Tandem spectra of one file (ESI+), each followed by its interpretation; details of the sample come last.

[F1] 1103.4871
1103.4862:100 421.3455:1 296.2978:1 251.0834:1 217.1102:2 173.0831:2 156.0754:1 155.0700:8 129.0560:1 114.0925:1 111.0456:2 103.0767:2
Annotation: Tentative composition C52H79O25+. A better scan would help confirm this. tR 363 s.

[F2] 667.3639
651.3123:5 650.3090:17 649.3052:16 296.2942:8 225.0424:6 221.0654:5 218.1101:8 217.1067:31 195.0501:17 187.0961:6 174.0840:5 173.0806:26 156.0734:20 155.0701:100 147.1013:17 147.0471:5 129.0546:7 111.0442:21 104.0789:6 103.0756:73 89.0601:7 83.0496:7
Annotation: Small ions: 111.0442 C6H7O2+, 103.0756 C5H11O2+, 89.0601 C4H9O2+, 83.0496 C5H7O+. tR 360 s.

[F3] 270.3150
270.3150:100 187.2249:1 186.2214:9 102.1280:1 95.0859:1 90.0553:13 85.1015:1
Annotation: Ion formula C18H40N+; adduct and structure open. tR 356 s.

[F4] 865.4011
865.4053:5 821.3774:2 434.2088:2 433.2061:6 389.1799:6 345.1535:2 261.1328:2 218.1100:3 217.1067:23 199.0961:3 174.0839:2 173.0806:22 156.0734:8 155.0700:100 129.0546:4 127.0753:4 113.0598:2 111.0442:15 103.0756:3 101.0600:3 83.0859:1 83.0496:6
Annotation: Tentative composition C40H65O20+. Confidence 0.81. tR 356 s.
Peak assignments: 83.0496 = C5H7O+; 111.0442 = C6H7O2+; 129.0546 = C6H9O3+; 173.0806 = C8H13O4+; 217.1067 = C10H17O5+; 389.1799 = C18H29O9+; 433.2061 = C20H33O10+; 865.4053 = precursor

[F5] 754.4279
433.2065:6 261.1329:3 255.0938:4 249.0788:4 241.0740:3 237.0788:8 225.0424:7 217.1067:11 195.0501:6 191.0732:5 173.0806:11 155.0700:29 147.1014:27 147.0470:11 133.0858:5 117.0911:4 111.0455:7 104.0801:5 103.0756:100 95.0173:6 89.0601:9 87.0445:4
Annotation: Small ions: 103.0756 C5H11O2+, 89.0601 C4H9O2+. tR 360 s.

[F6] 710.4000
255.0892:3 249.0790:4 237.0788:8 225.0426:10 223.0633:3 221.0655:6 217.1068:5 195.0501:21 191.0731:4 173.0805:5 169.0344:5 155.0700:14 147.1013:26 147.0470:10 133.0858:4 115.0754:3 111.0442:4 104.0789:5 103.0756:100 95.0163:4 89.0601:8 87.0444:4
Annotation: Small ions: 103.0756 C5H11O2+, 89.0601 C4H9O2+. tR 360 s.

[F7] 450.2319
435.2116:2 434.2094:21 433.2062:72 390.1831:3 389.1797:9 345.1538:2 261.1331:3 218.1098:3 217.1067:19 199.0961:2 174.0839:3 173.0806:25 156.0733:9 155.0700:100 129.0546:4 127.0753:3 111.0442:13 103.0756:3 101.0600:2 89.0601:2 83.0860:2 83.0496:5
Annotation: Likely 1,4,7,14,17,20-hexaoxacyclohexacosane-8,13,21,26-tetrone, O=C1CCCCC(=O)OCCOCCOC(=O)CCCCC(=O)OCCOCCO1 (C20H32O10, [M+NH4]+). Class: Carboxylic acids and derivatives. Confidence 0.74. tR 358 s.
Peak assignments: 83.0496 = C5H7O+; 111.0442 = C6H7O2+; 173.0806 = C8H13O4+; 217.1067 = C10H17O5+; 389.1797 = C18H29O9+ loss of C2H7NO; 433.2062 = C20H33O10+ loss of NH3
Chance of each structure for C20H32O10 [M+NH4]+: 74% 1,4,7,14,17,20-hexaoxacyclohexacosane-8,13,21,26-tetrone, O=C1CCCCC(=O)OCCOCCOC(=O)CCCCC(=O)OCCOCCO1; 26% something else

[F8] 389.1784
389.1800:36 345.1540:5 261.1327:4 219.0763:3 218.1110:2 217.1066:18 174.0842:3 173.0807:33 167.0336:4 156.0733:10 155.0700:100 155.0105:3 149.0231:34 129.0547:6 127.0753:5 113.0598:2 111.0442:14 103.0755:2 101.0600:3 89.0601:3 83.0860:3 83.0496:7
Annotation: [M+H]+ of C18H28O9; best candidate, uncertain: 1,4,7,14,17-pentaoxacyclotricosane-8,13,18,23-tetrone, O=C1CCCCC(=O)OCCOC(=O)CCCCC(=O)OCCOCCO1. Confidence 0.65. tR 363 s.
Peak assignments: 83.0496 = C5H7O+; 111.0442 = C6H7O2+; 127.0753 = C7H11O2+; 129.0547 = C6H9O3+; 149.0231 = C8H5O3+; 173.0807 = C8H13O4+; 217.1066 = C10H17O5+ loss of C8H12O4; 345.1540 = C16H25O8+ loss of C2H4O; 389.1800 = precursor
Chance of each structure for C18H28O9 [M+H]+: 65% 1,4,7,14,17-pentaoxacyclotricosane-8,13,18,23-tetrone, O=C1CCCCC(=O)OCCOC(=O)CCCCC(=O)OCCOCCO1; 35% something else

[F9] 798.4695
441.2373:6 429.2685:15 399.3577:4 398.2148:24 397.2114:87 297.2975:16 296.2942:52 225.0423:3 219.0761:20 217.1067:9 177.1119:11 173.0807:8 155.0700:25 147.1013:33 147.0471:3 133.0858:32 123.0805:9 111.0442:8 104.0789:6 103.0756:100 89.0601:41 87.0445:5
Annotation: Small ions: 111.0442 C6H7O2+, 103.0756 C5H11O2+, 89.0601 C4H9O2+, 87.0445 C4H7O2+. Commonly read as 89.0601 (polyethylene glycol unit), though other structures fit. tR 363 s.

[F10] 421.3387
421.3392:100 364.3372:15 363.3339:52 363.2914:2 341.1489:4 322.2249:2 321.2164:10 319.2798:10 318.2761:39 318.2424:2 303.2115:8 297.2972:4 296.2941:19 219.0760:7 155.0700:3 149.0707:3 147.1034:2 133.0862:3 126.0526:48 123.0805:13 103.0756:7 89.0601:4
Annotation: Likely pendecamaine, CCCCCCCCCCCCCCCC(=O)NCCC[N+](C)(C)CC(=O)[O-] or a close isomer (C23H46N2O3, [M+Na]+). Confidence 0.74. tR 362 s.
Peak assignments: 103.0756 = C5H11O2+; 123.0805 = C8H11O+; 126.0526 = C4H9NNaO2+; 296.2941 = C19H38NO+ loss of C4H8NNaO2; 318.2424 = C18H33NNaO2+ loss of C5H13NO; 318.2761 = C19H37NNaO+ loss of C4H9NO2; 321.2164 = C16H30N2NaO3+ loss of C7H16; 363.3339 = C21H44N2NaO+ loss of C2H2O2; 421.3392 = precursor
Chance of each structure for C23H46N2O3 [M+Na]+: 74% pendecamaine, CCCCCCCCCCCCCCCC(=O)NCCC[N+](C)(C)CC(=O)[O-]; 26% something else

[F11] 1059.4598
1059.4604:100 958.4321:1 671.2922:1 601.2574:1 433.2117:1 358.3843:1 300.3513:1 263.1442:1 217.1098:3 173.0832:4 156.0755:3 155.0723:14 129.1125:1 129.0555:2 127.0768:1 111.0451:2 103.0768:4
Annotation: Tentative composition C48H76NaO24+. Another ion of the same compound would help confirm this. tR 356 s.

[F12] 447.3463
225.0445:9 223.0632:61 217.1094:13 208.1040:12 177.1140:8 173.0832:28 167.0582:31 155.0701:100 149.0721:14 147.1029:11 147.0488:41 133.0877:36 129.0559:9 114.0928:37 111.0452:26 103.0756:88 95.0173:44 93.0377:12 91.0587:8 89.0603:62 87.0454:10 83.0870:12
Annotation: Small ions: 103.0756 C5H11O2+, 89.0603 C4H9O2+. Commonly read as 89.0603 (polyethylene glycol unit), though other structures fit. tR 357 s.

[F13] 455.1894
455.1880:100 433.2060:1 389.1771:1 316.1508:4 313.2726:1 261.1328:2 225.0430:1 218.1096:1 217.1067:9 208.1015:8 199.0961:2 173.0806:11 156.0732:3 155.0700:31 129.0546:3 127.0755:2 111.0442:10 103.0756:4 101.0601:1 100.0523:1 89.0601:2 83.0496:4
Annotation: [2M+Na]+ of C10H16O5; best candidate, uncertain: Lactone G (AA-DEG), O=C1CCCCC(=O)OCCOCCO1. Another ion of the same compound would help confirm this. Confidence 0.50. tR 355 s.
Peak assignments: 83.0496 = C5H7O+; 89.0601 = C4H9O2+; 101.0601 = C5H9O2+; 103.0756 = C5H11O2+; 111.0442 = C6H7O2+; 127.0755 = C7H11O2+; 129.0546 = C6H9O3+; 173.0806 = C8H13O4+; 199.0961 = C10H15O4+; 217.1067 = C10H17O5+; 261.1328 = C12H21O6+ loss of C8H11NaO4; 455.1880 = precursor

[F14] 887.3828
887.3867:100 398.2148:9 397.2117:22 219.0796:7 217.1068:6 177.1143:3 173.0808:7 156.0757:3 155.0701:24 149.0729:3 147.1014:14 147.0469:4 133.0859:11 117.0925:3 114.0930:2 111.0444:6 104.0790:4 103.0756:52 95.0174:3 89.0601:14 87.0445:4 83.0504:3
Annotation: C40H64NaO20+; most likely C40H64O20 as [M+Na]+. No structure assigned. Another ion of the same compound would help confirm this. Confidence 0.78. tR 358 s.
Peak assignments: 87.0445 = C4H7O2+; 89.0601 = C4H9O2+; 103.0756 = C5H11O2+; 111.0444 = C6H7O2+; 133.0859 = C6H13O3+; 147.1014 = C7H15O3+; 173.0808 = C8H13O4+; 217.1068 = C10H17O5+; 887.3867 = precursor

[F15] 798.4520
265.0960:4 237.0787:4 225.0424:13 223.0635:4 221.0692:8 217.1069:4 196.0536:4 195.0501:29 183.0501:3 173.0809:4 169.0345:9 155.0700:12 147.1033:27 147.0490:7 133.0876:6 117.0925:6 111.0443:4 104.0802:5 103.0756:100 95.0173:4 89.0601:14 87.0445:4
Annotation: Small ions: 103.0756 C5H11O2+, 89.0601 C4H9O2+. tR 356 s.

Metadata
Source: Homo sapiens
Instrument: Q Exactive
Preparation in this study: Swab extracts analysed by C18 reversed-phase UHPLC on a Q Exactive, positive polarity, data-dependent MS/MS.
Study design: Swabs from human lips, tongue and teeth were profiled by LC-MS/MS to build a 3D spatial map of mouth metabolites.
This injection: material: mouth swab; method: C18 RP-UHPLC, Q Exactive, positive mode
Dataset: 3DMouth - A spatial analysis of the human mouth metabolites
